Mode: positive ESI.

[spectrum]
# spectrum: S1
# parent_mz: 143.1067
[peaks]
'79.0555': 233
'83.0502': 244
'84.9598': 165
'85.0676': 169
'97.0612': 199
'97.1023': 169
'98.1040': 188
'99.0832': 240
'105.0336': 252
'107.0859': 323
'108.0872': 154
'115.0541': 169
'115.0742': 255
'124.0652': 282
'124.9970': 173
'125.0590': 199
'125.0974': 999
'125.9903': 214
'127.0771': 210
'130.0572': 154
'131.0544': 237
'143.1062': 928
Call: Likely formula C8H14O2 ([M+H]+, ion C8H15O2+). It comes off at 2.7 min.

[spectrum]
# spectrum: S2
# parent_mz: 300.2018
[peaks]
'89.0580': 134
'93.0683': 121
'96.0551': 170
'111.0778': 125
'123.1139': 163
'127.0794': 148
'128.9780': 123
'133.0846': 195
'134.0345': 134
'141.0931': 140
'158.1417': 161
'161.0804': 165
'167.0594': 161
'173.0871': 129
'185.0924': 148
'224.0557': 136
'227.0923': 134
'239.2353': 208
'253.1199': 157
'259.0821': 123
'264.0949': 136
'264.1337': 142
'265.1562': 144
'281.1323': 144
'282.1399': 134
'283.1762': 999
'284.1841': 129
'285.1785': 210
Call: The ion is C12H30NO7+. A better scan would help confirm this. Much of the strong signal is not assigned to this ion. It comes off at 2.7 min.

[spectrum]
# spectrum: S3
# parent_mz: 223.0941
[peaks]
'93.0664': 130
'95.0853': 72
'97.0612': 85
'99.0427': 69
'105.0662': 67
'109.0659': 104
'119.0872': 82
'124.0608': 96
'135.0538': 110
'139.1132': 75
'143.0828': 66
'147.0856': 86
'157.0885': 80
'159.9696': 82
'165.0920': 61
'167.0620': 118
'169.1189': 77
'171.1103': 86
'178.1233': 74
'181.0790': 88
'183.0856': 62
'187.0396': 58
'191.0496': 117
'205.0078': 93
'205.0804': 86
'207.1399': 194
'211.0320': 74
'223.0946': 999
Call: Tentative composition C10H16NaO4+. A better scan would help confirm this. It comes off at 2.7 min.

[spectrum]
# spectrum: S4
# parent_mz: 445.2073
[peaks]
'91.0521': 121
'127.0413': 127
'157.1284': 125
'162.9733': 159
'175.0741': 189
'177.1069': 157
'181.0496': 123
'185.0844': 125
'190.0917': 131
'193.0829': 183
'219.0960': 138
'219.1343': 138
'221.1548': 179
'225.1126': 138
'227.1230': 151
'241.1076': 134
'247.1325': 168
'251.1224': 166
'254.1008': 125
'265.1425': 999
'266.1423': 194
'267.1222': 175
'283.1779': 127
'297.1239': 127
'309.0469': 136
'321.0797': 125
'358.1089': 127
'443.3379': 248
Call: The ion is C21H33O10+. A better scan would help confirm this. Much of the strong signal is not assigned to this ion. It comes off at 2.8 min.

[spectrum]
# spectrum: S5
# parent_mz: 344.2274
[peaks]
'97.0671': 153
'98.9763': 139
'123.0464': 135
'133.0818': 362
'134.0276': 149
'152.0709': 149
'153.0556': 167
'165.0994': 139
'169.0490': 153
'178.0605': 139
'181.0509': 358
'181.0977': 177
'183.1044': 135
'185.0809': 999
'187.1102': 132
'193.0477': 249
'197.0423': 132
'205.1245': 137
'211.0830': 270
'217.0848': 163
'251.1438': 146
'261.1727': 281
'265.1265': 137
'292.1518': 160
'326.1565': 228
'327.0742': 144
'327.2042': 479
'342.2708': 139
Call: Tentative composition C14H34NO8+. A better scan would help confirm this. Much of the strong signal is not assigned to this ion. It comes off at 2.8 min.

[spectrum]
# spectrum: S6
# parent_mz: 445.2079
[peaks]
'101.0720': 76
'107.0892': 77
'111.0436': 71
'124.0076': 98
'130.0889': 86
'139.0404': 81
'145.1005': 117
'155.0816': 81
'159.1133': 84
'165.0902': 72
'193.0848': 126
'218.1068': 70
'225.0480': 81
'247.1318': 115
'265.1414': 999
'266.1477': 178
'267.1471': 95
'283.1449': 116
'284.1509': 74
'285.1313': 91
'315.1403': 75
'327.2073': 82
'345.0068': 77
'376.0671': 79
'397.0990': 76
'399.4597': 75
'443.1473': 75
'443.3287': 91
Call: The ion is C21H33O10+. A better scan would help confirm this. It comes off at 2.8 min.

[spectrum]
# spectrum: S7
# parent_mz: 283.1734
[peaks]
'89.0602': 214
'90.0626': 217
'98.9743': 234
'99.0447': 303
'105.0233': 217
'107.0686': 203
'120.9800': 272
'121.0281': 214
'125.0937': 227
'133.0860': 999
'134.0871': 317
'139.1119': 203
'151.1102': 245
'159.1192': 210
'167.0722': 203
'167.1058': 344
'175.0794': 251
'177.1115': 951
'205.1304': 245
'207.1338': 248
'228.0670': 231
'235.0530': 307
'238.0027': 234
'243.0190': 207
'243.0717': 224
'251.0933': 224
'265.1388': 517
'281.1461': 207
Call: Tentative composition C12H27O7+. A better scan would help confirm this. It comes off at 2.8 min.

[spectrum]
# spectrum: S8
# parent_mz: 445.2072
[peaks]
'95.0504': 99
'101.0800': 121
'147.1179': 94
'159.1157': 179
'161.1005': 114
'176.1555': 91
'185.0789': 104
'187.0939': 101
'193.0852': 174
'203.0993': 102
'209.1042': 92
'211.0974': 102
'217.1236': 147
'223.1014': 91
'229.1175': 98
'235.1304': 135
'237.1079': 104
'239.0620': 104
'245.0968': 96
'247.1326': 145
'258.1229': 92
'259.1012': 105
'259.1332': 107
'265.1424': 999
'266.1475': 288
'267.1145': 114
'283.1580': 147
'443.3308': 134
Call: Tentative composition C21H33O10+. It comes off at 2.8 min.

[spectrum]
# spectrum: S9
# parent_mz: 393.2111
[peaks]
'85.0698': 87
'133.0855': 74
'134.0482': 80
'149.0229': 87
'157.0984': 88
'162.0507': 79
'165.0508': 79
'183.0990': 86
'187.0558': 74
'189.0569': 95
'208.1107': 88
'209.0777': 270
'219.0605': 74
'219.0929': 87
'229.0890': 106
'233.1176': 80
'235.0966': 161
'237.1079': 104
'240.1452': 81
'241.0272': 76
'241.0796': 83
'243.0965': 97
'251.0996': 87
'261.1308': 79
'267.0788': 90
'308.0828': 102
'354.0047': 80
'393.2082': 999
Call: The ion is C16H34NaO9+. Another ion of the same compound would help confirm this. It comes off at 2.8 min.

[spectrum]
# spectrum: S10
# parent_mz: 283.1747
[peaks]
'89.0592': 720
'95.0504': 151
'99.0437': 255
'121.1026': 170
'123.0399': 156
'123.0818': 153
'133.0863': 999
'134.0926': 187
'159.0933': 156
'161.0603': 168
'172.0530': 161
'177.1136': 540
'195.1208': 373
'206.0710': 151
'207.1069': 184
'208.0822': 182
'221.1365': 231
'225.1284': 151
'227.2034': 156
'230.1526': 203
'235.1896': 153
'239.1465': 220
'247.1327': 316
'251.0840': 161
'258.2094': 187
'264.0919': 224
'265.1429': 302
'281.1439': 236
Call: By mass alone: 133.0863 C6H13O3+, 89.0592 C4H9O2+. Possible markers: 133.0863 (polyethylene glycol unit), 89.0592 (polyethylene glycol unit). It comes off at 2.8 min.

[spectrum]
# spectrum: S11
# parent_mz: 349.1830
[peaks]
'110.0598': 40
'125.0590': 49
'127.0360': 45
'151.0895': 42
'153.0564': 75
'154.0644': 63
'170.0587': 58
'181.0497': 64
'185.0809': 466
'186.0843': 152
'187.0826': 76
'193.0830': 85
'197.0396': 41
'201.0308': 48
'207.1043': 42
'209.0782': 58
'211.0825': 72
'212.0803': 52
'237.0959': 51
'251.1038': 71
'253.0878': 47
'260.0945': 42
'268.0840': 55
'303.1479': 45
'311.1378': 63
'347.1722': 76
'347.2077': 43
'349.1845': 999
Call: The ion is C14H30NaO8+. Another ion of the same compound would help confirm this. It comes off at 2.8 min.

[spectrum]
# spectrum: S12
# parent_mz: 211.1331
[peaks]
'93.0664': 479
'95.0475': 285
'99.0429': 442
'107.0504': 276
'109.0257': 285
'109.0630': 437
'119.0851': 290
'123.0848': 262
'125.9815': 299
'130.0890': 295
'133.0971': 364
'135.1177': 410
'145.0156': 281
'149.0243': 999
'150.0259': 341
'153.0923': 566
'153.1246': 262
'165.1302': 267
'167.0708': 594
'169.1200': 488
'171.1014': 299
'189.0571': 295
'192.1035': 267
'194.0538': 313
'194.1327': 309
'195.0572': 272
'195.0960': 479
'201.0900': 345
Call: By mass alone: 135.1177 C10H15+, 119.0851 C9H11+. It comes off at 2.8 min.

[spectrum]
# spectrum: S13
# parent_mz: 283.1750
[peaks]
'89.0596': 152 = C4H9O2+
'95.0562': 48
'101.0640': 38
'102.0578': 40
'121.1047': 38
'133.0863': 532 = C6H13O3+
'135.0630': 40
'163.0800': 38
'177.0893': 50
'177.1120': 229 = C8H17O4+
'183.1011': 46 = C10H15O3+
'195.1269': 55
'204.0752': 40
'209.0756': 56
'219.0313': 39
'223.1223': 42
'225.1123': 39
'239.1422': 49
'240.1393': 39
'247.1336': 55
'247.1744': 46
'265.1419': 104
'266.1344': 40
'267.0920': 43
'267.1247': 54
'272.0666': 39
'281.1467': 39
'283.1732': 999 = C12H27O7+ precursor
Call: Tentatively Hexaethylene glycol, OCCOCCOCCOCCOCCOCCO (C12H26O7, [M+H]+). It comes off at 2.8 min.
Possible structures for C12H26O7 [M+H]+ (probability): 0.62 Hexaethylene glycol, OCCOCCOCCOCCOCCOCCO | 0.38 other

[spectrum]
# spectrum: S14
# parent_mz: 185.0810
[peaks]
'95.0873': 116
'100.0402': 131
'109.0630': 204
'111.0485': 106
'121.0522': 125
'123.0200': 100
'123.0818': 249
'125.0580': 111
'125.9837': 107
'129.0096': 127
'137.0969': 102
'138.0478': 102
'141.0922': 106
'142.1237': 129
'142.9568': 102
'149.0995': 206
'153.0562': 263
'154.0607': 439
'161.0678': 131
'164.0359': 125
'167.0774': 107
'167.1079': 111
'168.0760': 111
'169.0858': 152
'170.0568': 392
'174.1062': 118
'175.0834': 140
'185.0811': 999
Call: The ion is C9H13O4+. A better scan would help confirm this. Much of the strong signal is not assigned to this ion. It comes off at 2.8 min.

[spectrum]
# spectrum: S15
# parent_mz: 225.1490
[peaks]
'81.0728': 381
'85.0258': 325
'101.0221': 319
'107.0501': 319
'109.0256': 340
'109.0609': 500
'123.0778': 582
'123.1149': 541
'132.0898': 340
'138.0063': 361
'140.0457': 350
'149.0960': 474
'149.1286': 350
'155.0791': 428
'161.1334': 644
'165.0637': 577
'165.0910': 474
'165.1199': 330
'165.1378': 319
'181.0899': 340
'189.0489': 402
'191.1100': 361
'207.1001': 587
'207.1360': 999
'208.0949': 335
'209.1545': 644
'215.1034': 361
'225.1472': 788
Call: The ion is C13H21O3+. Much of the strong signal is not assigned to this ion. It comes off at 2.8 min.

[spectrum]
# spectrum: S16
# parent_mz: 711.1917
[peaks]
'127.0383': 814 = C6H7O3+
'135.0499': 324
'139.0383': 383 = C7H7O3+
'163.0394': 474 = C9H7O3+
'181.0523': 430
'195.1021': 288 = C11H15O3+
'240.0622': 284 = C11H12O6+•
'247.0595': 474 = C13H11O5+
'257.0454': 312 = C14H9O5+
'264.0983': 324 = C14H16O5+•
'271.0580': 490
'281.0591': 280
'287.0528': 328
'289.0752': 624 = C8H17O11+
'291.0848': 999 = C15H15O6+
'325.1178': 415
'362.1307': 292 = C26H18O2+•
'367.0884': 284 = C13H19O12+
'409.0953': 328 = C15H21O13+
'409.2139': 276 = C29H29O2+
'421.1199': 336
'423.1287': 407 = C20H23O10+
'427.1040': 897 = C22H19O9+
'468.1930': 462 = C30H28O5+•
'469.1302': 324 = C28H21O7+
'579.1529': 505 = C30H27O12+
'580.1558': 474 = C30H28O12+•
'711.1914': 762 = C35H35O16+ precursor
Call: Tentative composition C35H35O16+. It comes off at 2.8 min.

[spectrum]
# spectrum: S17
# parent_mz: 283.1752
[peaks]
'81.0334': 35 = C5H5O+
'89.0591': 390 = C4H9O2+
'90.0656': 72
'95.0484': 38 = C6H7O+
'99.0436': 47 = C5H7O2+
'107.0694': 34 = C4H11O3+
'133.0862': 668 = C6H13O3+
'134.0911': 37
'141.0898': 36
'150.0647': 44
'152.0942': 36
'161.0651': 60
'177.1128': 261 = C8H17O4+
'183.1044': 39
'188.0769': 40
'195.1204': 72
'203.1439': 35
'221.1454': 84
'223.0994': 35
'224.1330': 53
'235.1772': 37
'239.1516': 36
'247.2418': 43
'265.1421': 126
'265.1732': 44
'267.1519': 75
'281.1334': 39
'283.1750': 999 = C12H27O7+ precursor
Call: Tentatively Hexaethylene glycol, OCCOCCOCCOCCOCCOCCO (C12H26O7, [M+H]+). Class: Organooxygen compounds. It comes off at 2.9 min.
Possible structures for C12H26O7 [M+H]+ (probability): 0.56 Hexaethylene glycol, OCCOCCOCCOCCOCCOCCO | 0.44 other

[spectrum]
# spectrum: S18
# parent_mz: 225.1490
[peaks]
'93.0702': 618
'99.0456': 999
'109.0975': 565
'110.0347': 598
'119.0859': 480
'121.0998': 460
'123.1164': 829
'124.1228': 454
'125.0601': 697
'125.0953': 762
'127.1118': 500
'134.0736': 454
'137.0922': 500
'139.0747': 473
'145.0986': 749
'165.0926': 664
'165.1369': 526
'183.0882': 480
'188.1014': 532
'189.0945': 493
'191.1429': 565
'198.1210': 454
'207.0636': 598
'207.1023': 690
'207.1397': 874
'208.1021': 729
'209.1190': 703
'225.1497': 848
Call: The ion is C13H21O3+. A better scan would help confirm this. It comes off at 2.9 min.

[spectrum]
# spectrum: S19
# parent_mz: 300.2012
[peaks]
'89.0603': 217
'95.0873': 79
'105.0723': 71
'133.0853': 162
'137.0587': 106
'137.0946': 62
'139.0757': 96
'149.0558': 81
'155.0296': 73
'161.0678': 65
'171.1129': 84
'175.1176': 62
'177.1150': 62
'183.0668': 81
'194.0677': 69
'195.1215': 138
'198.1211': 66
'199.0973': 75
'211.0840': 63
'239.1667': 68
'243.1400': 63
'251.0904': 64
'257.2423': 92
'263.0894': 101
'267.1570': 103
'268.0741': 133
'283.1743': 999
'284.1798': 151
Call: Precursor loses NH3 to 283.1743. By mass alone: 89.0603 C4H9O2+. Possible markers: 89.0603 (polyethylene glycol unit). It comes off at 2.9 min.

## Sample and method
Listed for the study as a whole: Homo sapiens, environmental samples
Instrument: maXis
Preparation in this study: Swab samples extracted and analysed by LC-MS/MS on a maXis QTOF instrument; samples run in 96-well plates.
Material: house floor surface
Study: Amazon skin and environmental samples
Tags: Amazon, skin, environment
MassIVE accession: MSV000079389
